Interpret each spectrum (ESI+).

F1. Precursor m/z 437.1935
vs (>50%) | 437.194 [C24H30NaO6+ precursor]
m (5-20%) | 303.120 [C15H20NaO5+ (loss of C9H10O)]
w (<5%) | 219.178	57.071 [C4H9+]	71.086 [C5H11+]	93.037	259.094 [C13H16NaO4+ (loss of C11H14O2)]	419.312	418.311	85.101 [C6H13+]
What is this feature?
Likely formula C24H30O6 ([M+Na]+, ion C24H30NaO6+). This scan alone may not settle the call. RT 241 s.
Possible structures for C24H30O6 [M+Na]+ (probability): Dimethyldibenzylidene sorbitol, Cc1ccc(C2OC3COC(c4ccc(C)c(C)c4)OC3C(C(O)CO)O2)cc1C (0.21); CCc1ccc(C2OC3COC(c4ccc(CC)cc4)OC3C(C(O)CO)O2)cc1 (0.05); Cc1ccc(C2OC3COC(c4ccc(C)cc4C)OC3C(C(O)CO)O2)c(C)c1 (0.04); Cc1ccc(C2OCC(C3OC(c4ccc(C)c(C)c4)OC3C(O)CO)O2)cc1C (0.04); none of these (0.66)

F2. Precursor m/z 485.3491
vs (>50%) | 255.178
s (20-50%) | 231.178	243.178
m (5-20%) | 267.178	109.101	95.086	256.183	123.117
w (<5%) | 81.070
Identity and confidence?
Composition C28H45N4O3+; not identified further. This scan alone may not settle the call. Much of the strong signal is not assigned to this ion. RT 242 s.

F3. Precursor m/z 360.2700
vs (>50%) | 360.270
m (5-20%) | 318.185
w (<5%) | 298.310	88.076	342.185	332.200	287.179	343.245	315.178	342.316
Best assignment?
Precursor loses NH3 to 343.245. Fragments with one fitting formula: 88.076 C4H10NO+. RT 242 s.

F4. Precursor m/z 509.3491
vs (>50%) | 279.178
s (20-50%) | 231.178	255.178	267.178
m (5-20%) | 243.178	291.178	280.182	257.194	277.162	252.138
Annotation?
Unassigned. RT 243 s.

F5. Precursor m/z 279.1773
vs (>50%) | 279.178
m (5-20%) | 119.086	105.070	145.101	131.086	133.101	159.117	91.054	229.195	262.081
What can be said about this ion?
Fragments with one fitting formula: 159.117 C12H15+, 145.101 C11H13+, 133.101 C10H13+, 131.086 C10H11+, 119.086 C9H11+, 105.070 C8H9+, 91.054 C7H7+. Often a marker: 91.054 (benzyl or tropylium); isomers are possible. Candidate ion formulas, none certain: C17H27OS+ (95% of fragment height). RT 243 s.

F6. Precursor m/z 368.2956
vs (>50%) | 368.295 [C25H38NO+ precursor]
m (5-20%) | 101.071
w (<5%) | 353.272 [C24H35NO+•]	255.162 [C17H21NO+•]	241.146 [C16H19NO+•]	119.049 [C8H7O+]	339.256 [C23H33NO+•]	95.086 [C7H11+]	350.283 [C25H36N+ (loss of H2O)]	350.217
What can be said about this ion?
Ion formula probably C25H38NO+. RT 243 s.

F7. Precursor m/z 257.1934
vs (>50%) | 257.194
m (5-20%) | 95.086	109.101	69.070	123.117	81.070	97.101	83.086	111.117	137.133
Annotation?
Candidate ion formulas, none certain: C15H29OS+ (100% of fragment height). If C15H29OS+: peaks explained: 137.133 C10H17+, 123.117 C9H15+, 111.117 C8H15+, 109.101 C8H13+, 97.101 C7H13+, 95.086 C7H11+, 83.086 C6H11+, 81.070 C6H9+, 69.070 C5H9+. RT 244 s.

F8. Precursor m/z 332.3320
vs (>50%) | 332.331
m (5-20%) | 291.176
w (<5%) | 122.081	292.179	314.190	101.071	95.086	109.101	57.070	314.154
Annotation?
Composition C23H42N+; not identified further. This scan alone may not settle the call. RT 244 s.

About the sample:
Source given for the study: environmental samples
Mass spectrometer: Q Exactive
Study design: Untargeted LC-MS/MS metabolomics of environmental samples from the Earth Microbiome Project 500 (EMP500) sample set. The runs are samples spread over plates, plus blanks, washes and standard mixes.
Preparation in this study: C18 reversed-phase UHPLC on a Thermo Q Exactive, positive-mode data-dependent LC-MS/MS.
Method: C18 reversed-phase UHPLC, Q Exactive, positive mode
Dataset: EMP 500 Metabolomics
Keywords: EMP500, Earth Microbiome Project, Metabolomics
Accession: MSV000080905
